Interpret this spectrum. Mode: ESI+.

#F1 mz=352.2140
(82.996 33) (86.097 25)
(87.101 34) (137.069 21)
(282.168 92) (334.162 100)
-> The ion is C18H28N3O4+. What was isolated is the M+2 isotope of that ion. Eluted at 703 s.

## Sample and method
Source given for the study: vinegar
MS platform: Agilent 5977B,  TripleTOF5600
Material: commercial vinegar
Data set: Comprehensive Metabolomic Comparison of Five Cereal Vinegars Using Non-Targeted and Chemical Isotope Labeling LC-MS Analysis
